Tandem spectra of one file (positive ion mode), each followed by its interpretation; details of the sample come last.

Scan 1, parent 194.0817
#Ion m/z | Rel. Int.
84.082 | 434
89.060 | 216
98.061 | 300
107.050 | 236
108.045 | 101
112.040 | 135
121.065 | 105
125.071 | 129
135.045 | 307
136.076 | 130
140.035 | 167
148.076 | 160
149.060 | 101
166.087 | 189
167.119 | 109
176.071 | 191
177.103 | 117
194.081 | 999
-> Composition C10H12NO3+; not identified further. (p = 1.00). Retention 172 s.
Peak formulas, by exact mass: 89.060: C4H9O2+ | 98.061: C5H8NO+ | 107.050: C7H7O+ | 108.045: C6H6NO+ | 112.040: C5H6NO2+ | 121.065: C8H9O+ | 135.045: C8H7O2+ | 136.076: C8H10NO+ | 140.035: C6H6NO3+ | 148.076: C9H10NO+ | 149.060: C9H9O2+ | 166.087: C9H12NO2+ | 176.071: C10H10NO2+ | 194.081: C10H12NO3+ (precursor)

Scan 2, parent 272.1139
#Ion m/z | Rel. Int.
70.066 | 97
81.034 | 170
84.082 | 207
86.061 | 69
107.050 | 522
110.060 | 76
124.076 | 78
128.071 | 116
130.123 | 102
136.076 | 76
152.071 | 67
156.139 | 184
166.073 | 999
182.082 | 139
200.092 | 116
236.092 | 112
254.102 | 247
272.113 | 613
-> Best ion formula, uncertain: C12H18NO6+. Retention 173 s.

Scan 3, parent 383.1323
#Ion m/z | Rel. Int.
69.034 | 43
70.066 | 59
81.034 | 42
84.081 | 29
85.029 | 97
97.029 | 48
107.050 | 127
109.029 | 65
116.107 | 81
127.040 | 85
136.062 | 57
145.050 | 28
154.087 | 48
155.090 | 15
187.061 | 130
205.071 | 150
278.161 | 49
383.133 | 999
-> Fragments with one fitting formula: 154.087 C8H12NO2+, 145.050 C6H9O4+, 136.062 C5H6N5+, 127.040 C6H7O3+, 116.107 C6H14NO+, 109.029 C6H5O2+, 107.050 C7H7O+, 97.029 C5H5O2+, 85.029 C4H5O2+, 84.081 C5H10N+, 81.034 C5H5O+, 70.066 C4H8N+, 69.034 C4H5O+. Commonly read as 136.062 (protonated adenine), 84.081 (lysine or pipecolate immonium), 70.066 (proline immonium), though other structures fit. Retention 166 s.

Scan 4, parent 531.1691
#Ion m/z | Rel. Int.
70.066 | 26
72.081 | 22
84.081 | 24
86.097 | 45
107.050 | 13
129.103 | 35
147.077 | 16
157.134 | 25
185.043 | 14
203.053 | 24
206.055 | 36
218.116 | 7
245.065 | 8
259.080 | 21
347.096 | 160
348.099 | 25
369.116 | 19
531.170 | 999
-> Neutral losses: C6H10O5 to 369.116. Fragments with one fitting formula: 157.134 C8H17N2O+, 147.077 C5H11N2O3+, 129.103 C6H13N2O+, 107.050 C7H7O+, 86.097 C5H12N+, 84.081 C5H10N+, 72.081 C4H10N+, 70.066 C4H8N+. Commonly read as 86.097 (leucine or isoleucine immonium), 84.081 (lysine or pipecolate immonium), 70.066 (proline immonium), though other structures fit. Candidate ion formulas, none certain: C19H27N6O12+ (score 0.26, explains 100%). Retention 164 s.

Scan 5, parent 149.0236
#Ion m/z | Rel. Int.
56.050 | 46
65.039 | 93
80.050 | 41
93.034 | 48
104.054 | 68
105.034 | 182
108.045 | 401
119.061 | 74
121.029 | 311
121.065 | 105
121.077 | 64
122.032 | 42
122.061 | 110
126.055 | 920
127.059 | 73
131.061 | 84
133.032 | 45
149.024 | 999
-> Best ion formula, uncertain: C8H5O3+. May be an in-source fragment. Retention 165 s.

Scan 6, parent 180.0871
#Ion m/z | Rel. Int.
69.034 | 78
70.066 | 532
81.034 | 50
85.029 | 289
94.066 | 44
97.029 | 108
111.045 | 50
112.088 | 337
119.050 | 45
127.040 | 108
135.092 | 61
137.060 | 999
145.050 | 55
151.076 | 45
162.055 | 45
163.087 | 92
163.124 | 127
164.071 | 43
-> Best ion formula, uncertain: C6H14NO5+. Much of the strong signal is not assigned to this ion. Retention 165 s.

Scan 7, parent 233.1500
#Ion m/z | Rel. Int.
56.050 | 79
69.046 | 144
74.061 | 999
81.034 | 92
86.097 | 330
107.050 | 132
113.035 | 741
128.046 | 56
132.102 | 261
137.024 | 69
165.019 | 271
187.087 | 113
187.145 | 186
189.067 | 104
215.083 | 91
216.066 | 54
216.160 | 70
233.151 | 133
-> C10H21N2O4+; most likely C10H20N2O4 as [M+H]+. No structure assigned. (p = 0.84). Retention 168 s.
Peak formulas, by exact mass: 56.050: C3H6N+ | 69.046: C3H5N2+ | 74.061: C3H8NO+ | 81.034: C5H5O+ | 86.097: C5H12N+ | 107.050: C7H7O+ | 113.035: C4H5N2O2+ | 132.102: C6H14NO2+ | 187.145: C9H19N2O2+ | 233.151: C10H21N2O4+ (precursor)
Possible structures for C10H20N2O4 [M+H]+ (probability): Threonylleucine, CC(C)CC(NC(=O)C(N)C(C)O)C(=O)O (0.19) | none of these (0.81)

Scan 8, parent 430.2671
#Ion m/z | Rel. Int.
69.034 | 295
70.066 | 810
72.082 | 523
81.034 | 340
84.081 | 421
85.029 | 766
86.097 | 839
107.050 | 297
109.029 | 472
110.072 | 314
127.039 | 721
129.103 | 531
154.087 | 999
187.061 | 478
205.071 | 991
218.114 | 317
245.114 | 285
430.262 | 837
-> Fragments with one fitting formula: 154.087 C8H12NO2+, 129.103 C6H13N2O+, 127.039 C6H7O3+, 110.072 C5H8N3+, 109.029 C6H5O2+, 107.050 C7H7O+, 86.097 C5H12N+, 85.029 C4H5O2+, 84.081 C5H10N+, 81.034 C5H5O+, 72.082 C4H10N+, 70.066 C4H8N+, 69.034 C4H5O+. Commonly read as 110.072 (histidine immonium), 86.097 (leucine or isoleucine immonium), 84.081 (lysine or pipecolate immonium), though other structures fit. Retention 171 s.

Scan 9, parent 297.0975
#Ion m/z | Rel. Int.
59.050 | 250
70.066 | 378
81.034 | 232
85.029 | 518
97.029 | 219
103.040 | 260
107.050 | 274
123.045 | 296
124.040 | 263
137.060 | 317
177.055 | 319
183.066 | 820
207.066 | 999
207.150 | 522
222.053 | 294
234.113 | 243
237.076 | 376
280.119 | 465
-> Neutral losses: C2H4O2 to 237.076. Fragments with one fitting formula: 137.060 C8H9O2+, 124.040 C6H6NO2+, 123.045 C7H7O2+, 107.050 C7H7O+, 103.040 C4H7O3+, 97.029 C5H5O2+, 85.029 C4H5O2+, 81.034 C5H5O+, 70.066 C4H8N+, 59.050 C3H7O+. Commonly read as 70.066 (proline immonium), though other structures fit. Retention 169 s.

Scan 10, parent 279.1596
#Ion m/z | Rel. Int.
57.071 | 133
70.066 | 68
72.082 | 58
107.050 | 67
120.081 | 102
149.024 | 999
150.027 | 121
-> Fragments with one fitting formula: 149.024 C8H5O3+, 120.081 C8H10N+, 107.050 C7H7O+. Commonly read as 149.024 (phthalate), though other structures fit. Candidate ion formulas, none certain: C16H23O4+ (score 0.47, explains 39%). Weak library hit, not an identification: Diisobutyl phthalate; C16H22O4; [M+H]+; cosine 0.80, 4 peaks. Retention 168 s.

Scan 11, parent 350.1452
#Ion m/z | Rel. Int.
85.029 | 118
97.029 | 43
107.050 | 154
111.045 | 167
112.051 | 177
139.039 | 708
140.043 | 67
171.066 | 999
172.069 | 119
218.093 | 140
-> [M+NH4]+ of C14H20O9; a weak lead is COc1ccc(O)c(OC2OC(CO)C(O)C(O)C2O)c1OC or something close to it. (p = 0.50). Retention 165 s.
Peak formulas, by exact mass: 85.029: C4H5O2+ | 97.029: C5H5O2+ | 107.050: C7H7O+ | 111.045: C6H7O2+ | 139.039: C7H7O3+ | 171.066: C8H11O4+
Possible structures for C14H20O9 [M+NH4]+ (probability): Koaburaside, COc1cc(OC2OC(CO)C(O)C(O)C2O)cc(OC)c1O (0.23) | Leonuriside A, COc1cc(O)cc(OC)c1OC1OC(CO)C(O)C(O)C1O (0.10) | COc1ccc(O)c(OC2OC(CO)C(O)C(O)C2O)c1OC (0.05) | none of these (0.62)

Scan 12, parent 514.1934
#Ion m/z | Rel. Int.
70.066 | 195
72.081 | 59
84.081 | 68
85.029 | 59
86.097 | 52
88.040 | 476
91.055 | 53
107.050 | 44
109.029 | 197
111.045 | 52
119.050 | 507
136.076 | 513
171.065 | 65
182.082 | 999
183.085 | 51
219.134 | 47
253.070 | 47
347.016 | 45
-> Fragments with one fitting formula: 136.076 C8H10NO+, 111.045 C6H7O2+, 109.029 C6H5O2+, 91.055 C7H7+, 88.040 C3H6NO2+, 86.097 C5H12N+, 85.029 C4H5O2+, 84.081 C5H10N+, 72.081 C4H10N+, 70.066 C4H8N+. Commonly read as 136.076 (tyrosine immonium), 70.066 (proline immonium), though other structures fit. Retention 171 s.

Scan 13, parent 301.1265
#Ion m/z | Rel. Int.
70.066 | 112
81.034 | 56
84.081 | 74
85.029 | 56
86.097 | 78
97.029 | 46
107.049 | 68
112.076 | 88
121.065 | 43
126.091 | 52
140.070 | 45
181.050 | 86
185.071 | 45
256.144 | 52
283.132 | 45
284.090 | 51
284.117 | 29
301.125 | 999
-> Fragments with one fitting formula: 121.065 C8H9O+, 97.029 C5H5O2+, 86.097 C5H12N+, 85.029 C4H5O2+, 84.081 C5H10N+, 81.034 C5H5O+, 70.066 C4H8N+. Commonly read as 86.097 (leucine or isoleucine immonium), 84.081 (lysine or pipecolate immonium), 70.066 (proline immonium), though other structures fit. Retention 170 s.

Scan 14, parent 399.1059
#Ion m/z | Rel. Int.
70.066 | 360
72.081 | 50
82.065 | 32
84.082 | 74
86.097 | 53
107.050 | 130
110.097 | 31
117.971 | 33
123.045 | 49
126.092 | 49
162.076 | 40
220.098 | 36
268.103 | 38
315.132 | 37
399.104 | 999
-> Fragments with one fitting formula: 126.092 C7H12NO+, 123.045 C7H7O2+, 110.097 C7H12N+, 107.050 C7H7O+, 86.097 C5H12N+, 84.082 C5H10N+, 82.065 C5H8N+, 72.081 C4H10N+. Commonly read as 84.082 (lysine or pipecolate immonium), though other structures fit. Retention 167 s.

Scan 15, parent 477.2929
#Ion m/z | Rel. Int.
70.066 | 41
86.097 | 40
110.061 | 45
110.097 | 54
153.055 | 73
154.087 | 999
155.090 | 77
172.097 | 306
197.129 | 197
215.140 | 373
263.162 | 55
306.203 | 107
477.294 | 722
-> Fragments with one fitting formula: 172.097 C8H14NO3+, 154.087 C8H12NO2+, 110.097 C7H12N+. Retention 167 s.

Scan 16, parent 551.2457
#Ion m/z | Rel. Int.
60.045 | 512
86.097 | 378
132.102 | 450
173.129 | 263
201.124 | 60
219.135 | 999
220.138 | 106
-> Fragments with one fitting formula: 173.129 C8H17N2O2+, 132.102 C6H14NO2+, 86.097 C5H12N+. Commonly read as 86.097 (leucine or isoleucine immonium), though other structures fit. Retention 169 s.

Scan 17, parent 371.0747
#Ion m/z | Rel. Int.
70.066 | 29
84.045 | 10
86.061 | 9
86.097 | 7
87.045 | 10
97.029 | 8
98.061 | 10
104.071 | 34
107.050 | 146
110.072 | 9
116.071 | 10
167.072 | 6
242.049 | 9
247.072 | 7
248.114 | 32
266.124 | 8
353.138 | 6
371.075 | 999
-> Fragments with one fitting formula: 110.072 C5H8N3+, 107.050 C7H7O+, 104.071 C4H10NO2+, 98.061 C5H8NO+, 97.029 C5H5O2+, 87.045 C4H7O2+, 86.061 C4H8NO+, 84.045 C4H6NO+, 70.066 C4H8N+. Commonly read as 70.066 (proline immonium), though other structures fit. Retention 165 s.

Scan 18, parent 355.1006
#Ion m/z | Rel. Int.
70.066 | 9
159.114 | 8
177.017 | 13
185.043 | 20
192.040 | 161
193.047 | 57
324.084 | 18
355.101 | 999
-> [M+Na]+ of C14H20O9; a weak lead is Leonuriside A, COc1cc(O)cc(OC)c1OC1OC(CO)C(O)C(O)C1O or something close to it. (p = 0.52). Retention 165 s.
Peak formulas, by exact mass: 177.017: C7H6NaO4+ | 185.043: C6H10NaO5+ | 192.040: C8H9NaO4+• | 324.084: C13H17NaO8+• | 355.101: C14H20NaO9+ (precursor)
Possible structures for C14H20O9 [M+Na]+ (probability): Leonuriside A, COc1cc(O)cc(OC)c1OC1OC(CO)C(O)C(O)C1O (0.32) | Koaburaside, COc1cc(OC2OC(CO)C(O)C(O)C2O)cc(OC)c1O (0.16) | none of these (0.52)

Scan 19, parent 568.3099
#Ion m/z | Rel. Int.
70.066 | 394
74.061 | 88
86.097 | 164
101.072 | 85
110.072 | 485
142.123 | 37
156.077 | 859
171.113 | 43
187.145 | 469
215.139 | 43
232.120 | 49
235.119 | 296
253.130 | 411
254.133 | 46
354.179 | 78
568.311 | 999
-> Fragments with one fitting formula: 156.077 C6H10N3O2+, 110.072 C5H8N3+, 101.072 C4H9N2O+, 86.097 C5H12N+, 74.061 C3H8NO+, 70.066 C4H8N+. Commonly read as 110.072 (histidine immonium), 86.097 (leucine or isoleucine immonium), 70.066 (proline immonium), though other structures fit. Retention 170 s.

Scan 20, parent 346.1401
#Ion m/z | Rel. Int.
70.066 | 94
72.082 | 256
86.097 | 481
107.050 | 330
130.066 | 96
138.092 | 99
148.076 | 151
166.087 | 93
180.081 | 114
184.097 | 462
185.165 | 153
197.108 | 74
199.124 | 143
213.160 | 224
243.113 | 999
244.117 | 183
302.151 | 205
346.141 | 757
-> Neutral losses: CO2 to 302.151. Fragments with one fitting formula: 138.092 C8H12NO+, 130.066 C9H8N+, 107.050 C7H7O+, 86.097 C5H12N+, 72.082 C4H10N+, 70.066 C4H8N+. Commonly read as 86.097 (leucine or isoleucine immonium), though other structures fit. Candidate ion formulas, none certain: C17H20N3O5+ (score 0.46, explains 72%). Retention 169 s.

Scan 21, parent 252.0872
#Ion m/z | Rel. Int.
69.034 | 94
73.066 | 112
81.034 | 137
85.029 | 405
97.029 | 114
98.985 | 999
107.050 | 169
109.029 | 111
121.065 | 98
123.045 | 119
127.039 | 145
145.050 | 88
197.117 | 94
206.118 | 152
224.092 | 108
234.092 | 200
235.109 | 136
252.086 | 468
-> Best ion formula, uncertain: C12H14NO5+. This spectrum alone may not be enough to confirm it. Retention 170 s.

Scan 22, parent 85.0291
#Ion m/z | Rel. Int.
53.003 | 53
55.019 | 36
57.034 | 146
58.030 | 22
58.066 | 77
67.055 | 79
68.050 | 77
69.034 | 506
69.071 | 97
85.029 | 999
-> Best ion formula, uncertain: C4H5O2+. Retention 165 s.

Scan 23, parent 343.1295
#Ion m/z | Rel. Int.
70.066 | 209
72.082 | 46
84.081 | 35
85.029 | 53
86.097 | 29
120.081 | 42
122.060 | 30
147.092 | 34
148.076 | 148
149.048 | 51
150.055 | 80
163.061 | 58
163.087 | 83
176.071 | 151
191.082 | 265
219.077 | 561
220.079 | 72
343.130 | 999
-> Candidate ion formulas, none certain: C18H19N2O5+ (score 0.78, explains 84%). If right, neutral C18H18N2O5, [M+H]+. Assuming C18H19N2O5+: fragments: 219.077 C11H11N2O3+, 191.082 C10H11N2O2+, 176.071 C10H10NO2+, 163.087 C9H11N2O+, 163.061 C6H11O5+, 150.055 C8H8NO2+, 148.076 C9H10NO+, 147.092 C9H11N2+, 122.060 C7H8NO+, 120.081 C8H10N+, 86.097 C5H12N+, 85.029 C4H5O2+, 84.081 C5H10N+, 72.082 C4H10N+, 70.066 C4H8N+. Retention 169 s.

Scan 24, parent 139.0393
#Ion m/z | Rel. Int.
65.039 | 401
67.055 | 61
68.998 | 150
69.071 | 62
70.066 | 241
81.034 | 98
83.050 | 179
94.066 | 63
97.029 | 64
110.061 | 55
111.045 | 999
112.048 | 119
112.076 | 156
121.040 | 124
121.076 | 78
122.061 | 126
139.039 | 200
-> Neutral losses: CO to 111.045, C2H2O3 to 65.039. Fragments with one fitting formula: 111.045 C6H7O2+, 97.029 C5H5O2+, 83.050 C5H7O+, 81.034 C5H5O+. Retention 165 s.

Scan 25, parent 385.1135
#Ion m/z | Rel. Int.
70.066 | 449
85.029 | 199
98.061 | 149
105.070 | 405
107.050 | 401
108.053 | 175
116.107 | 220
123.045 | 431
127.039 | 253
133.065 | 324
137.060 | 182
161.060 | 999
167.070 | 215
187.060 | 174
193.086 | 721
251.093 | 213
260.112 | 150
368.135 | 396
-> Fragments with one fitting formula: 127.039 C6H7O3+, 123.045 C7H7O2+, 116.107 C6H14NO+, 107.050 C7H7O+, 105.070 C8H9+, 98.061 C5H8NO+, 85.029 C4H5O2+, 70.066 C4H8N+. Commonly read as 70.066 (proline immonium), though other structures fit. Candidate ion formulas, none certain: C14H23N2NaO7P+ (score 0.13, explains 82%); C11H22N4O9P+ (score 0.08, explains 87%). Retention 164 s.

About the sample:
Sample origin: Cyrtopodium glutiniferum
MS platform: Q Exactive Plus
Preparation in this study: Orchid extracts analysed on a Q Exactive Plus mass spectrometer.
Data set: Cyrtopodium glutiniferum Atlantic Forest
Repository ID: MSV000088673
